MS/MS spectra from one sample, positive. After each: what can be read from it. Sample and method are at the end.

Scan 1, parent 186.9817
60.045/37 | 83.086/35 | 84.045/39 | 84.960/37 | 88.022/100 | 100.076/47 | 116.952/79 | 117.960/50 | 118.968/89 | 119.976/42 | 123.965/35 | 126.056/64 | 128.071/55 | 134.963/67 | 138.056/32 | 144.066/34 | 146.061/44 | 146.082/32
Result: Not annotated. RT 278 s.

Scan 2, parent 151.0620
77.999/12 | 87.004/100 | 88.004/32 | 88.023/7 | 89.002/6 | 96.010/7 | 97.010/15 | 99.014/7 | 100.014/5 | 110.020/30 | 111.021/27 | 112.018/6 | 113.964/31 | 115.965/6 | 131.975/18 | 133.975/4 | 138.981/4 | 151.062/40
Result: Best ion formula, uncertain: C5H12NO2S+. What was isolated is the M+1 isotope of that ion. RT 279 s.

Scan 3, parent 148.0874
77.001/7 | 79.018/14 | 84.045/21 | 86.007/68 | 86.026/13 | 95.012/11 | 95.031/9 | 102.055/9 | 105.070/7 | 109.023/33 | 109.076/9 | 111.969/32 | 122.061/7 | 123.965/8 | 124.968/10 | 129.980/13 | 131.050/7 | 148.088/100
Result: Best ion formula, uncertain: C8H10N3+. The call may need more than this one scan. Much of the strong signal is not assigned to this ion. RT 280 s.

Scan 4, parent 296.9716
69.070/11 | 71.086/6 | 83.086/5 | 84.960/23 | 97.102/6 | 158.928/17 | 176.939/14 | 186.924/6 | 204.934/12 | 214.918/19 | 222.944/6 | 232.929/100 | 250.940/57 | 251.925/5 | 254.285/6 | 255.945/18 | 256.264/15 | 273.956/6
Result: Likely inorganic or metal-containing ion. RT 281 s.

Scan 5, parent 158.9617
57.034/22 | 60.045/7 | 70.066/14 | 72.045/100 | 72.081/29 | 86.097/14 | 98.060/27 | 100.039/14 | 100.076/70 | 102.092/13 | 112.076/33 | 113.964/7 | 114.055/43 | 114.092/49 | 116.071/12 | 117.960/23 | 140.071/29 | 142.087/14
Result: Unassigned. RT 283 s.

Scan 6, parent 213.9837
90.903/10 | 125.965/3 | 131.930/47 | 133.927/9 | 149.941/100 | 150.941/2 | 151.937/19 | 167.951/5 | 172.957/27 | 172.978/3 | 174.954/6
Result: Likely inorganic or metal-containing ion. RT 284 s.

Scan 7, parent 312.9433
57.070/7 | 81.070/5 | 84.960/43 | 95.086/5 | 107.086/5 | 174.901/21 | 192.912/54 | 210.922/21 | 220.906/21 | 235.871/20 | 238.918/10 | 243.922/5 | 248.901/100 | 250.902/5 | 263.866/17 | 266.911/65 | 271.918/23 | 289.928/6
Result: Likely inorganic or metal-containing ion. RT 294 s.

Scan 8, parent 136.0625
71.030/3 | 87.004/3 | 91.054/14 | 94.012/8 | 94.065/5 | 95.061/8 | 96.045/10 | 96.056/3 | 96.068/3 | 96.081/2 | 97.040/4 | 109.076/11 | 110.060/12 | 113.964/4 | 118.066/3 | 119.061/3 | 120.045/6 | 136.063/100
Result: Best ion formula, uncertain: C5H6N5+. RT 301 s.

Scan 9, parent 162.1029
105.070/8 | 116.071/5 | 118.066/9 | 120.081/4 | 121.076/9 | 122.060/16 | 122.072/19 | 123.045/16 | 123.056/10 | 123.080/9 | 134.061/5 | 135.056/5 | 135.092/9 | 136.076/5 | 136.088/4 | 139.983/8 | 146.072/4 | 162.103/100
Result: Best ion formula, uncertain: C9H12N3+. RT 302 s.

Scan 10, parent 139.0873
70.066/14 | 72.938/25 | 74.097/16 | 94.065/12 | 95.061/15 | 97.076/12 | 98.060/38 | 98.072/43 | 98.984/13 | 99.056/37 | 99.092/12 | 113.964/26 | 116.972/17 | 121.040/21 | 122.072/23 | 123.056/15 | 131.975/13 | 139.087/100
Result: Best ion formula, uncertain: C7H11N2O+. The call may need more than this one scan. RT 304 s.
Peak assignments: 70.066 C4H8N+ loss of C3H3NO | 94.065 C6H8N+ loss of CH3NO | 95.061 C5H7N2+ loss of C2H4O | 97.076 C5H9N2+ loss of C2H2O | 98.060 C5H8NO+ loss of C2H3N | 99.056 C4H7N2O+ loss of C3H4 | 123.056 C6H7N2O+ loss of CH4 | 139.087 C7H11N2O+ precursor

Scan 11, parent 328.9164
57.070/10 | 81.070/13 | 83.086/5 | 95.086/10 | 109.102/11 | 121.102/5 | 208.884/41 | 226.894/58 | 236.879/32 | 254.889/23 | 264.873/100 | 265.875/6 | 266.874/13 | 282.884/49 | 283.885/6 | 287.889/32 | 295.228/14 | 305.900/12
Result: Likely inorganic or metal-containing ion. RT 305 s.

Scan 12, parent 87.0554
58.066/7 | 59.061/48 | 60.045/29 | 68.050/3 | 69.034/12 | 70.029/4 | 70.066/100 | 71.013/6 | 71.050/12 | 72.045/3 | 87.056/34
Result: Likely formula C3H6N2O ([M+H]+, ion C3H7N2O+). RT 308 s.

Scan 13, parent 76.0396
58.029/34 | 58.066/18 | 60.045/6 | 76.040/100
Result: Likely formula C2H5NO2 ([M+H]+, ion C2H6NO2+). Likely class: Carboxylic acids and derivatives. RT 308 s.
Ranked candidates for C2H5NO2 [M+H]+: Glycine, NCC(=O)O: 0.45 | none of these: 0.55
Peak assignments: 58.029 C2H4NO+ loss of H2O | 76.040 C2H6NO2+ precursor

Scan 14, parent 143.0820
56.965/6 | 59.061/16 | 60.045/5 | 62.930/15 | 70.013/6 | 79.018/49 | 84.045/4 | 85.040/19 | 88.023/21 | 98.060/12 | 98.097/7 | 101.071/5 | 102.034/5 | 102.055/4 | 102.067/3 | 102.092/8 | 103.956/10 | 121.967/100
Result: Likely formula C6H10N2O2 ([M+H]+, ion C6H11N2O2+). Much of the strong signal is not assigned to this ion. RT 317 s.

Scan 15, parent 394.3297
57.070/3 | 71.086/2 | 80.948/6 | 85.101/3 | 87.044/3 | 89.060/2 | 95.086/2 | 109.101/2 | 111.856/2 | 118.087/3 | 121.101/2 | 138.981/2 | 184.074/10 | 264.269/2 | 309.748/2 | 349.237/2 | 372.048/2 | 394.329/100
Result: Low-mass fragments fit 121.101 C9H13+, 118.087 C5H12NO2+, 109.101 C8H13+, 95.086 C7H11+, 89.060 C4H9O2+, 87.044 C4H7O2+, 85.101 C6H13+, 71.086 C5H11+, 57.070 C4H9+. Possible markers: 89.060 (polyethylene glycol unit). RT 317 s.

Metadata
Acquired on: Q Exactive
Sample metadata: method: blank injection; run type: blank
Study: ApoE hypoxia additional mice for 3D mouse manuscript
Tags: bile acids, murine
Accession: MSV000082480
